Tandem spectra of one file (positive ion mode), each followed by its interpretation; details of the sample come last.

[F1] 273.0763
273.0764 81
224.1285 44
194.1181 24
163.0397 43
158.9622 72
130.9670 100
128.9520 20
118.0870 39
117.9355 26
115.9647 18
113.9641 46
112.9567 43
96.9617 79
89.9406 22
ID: Ion formula probably C15H13O5+. Some main peaks are unassigned, so the spectrum may be mixed.

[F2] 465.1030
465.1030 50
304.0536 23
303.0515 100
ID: Ion formula C21H21O12+; adduct and structure open. (p = 1.00).
Fragment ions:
- 303.0515 = C15H11O7+
- 465.1030 = C21H21O12+ precursor

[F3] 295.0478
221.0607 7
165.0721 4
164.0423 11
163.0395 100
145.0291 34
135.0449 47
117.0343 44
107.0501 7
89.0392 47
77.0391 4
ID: Ion formula C13H11O8+; adduct and structure open. Class: Cinnamic acids and derivatives. (p = 1.00).
Fragment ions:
- 77.0391 = C6H5+
- 89.0392 = C7H5+
- 107.0501 = C7H7O+
- 117.0343 = C8H5O+
- 135.0449 = C8H7O2+
- 145.0291 = C9H5O2+
- 163.0395 = C9H7O3+
Chance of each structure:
- caftaric acid, O=C(C=Cc1ccc(O)c(O)c1)OC(C(=O)O)C(O)C(=O)O as [M+H-H2O]+ 0.30
- O=C(O)C=C(OC(=O)C=Cc1ccc(O)c(O)c1)C(=O)O as [M+H]+ (in silico) 0.08
- other 0.62

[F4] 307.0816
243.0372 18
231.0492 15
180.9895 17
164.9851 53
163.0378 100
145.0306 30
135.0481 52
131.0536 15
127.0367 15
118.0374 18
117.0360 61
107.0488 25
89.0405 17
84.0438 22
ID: Ion formula C15H15O7+; adduct and structure open. Another ion of the same compound would help confirm this. Some main peaks are unassigned, so the spectrum may be mixed.

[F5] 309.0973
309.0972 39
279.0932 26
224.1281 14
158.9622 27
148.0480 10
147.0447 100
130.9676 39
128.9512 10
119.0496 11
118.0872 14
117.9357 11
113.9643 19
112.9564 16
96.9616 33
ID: Neutral losses: C6H10O5 to 147.0447. Low-mass fragments fit 118.0872 C5H12NO2+. No confident formula. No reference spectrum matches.

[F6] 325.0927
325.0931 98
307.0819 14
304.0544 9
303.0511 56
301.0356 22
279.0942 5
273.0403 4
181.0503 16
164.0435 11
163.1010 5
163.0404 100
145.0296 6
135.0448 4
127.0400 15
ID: Likely formula C15H16O8 ([M+H]+, ion C15H17O8+). (p = 0.75).
Fragment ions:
- 127.0400 = C6H7O3+
- 135.0448 = C8H7O2+
- 145.0296 = C9H5O2+
- 163.0404 = C9H7O3+
- 181.0503 = C9H9O4+
- 273.0403 = C14H9O6+ (loss of CH8O2)
- 307.0819 = C15H15O7+ (loss of H2O)
- 325.0931 = C15H17O8+ precursor

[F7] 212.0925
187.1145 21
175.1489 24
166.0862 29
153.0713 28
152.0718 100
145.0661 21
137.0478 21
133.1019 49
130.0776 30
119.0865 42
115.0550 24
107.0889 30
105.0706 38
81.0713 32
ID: Ion formula probably C10H14NO4+.

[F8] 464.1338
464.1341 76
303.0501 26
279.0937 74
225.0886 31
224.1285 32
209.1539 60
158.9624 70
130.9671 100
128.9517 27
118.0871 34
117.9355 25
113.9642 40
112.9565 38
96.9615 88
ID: Low-mass fragments fit 118.0871 C5H12NO2+. No confident formula. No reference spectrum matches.
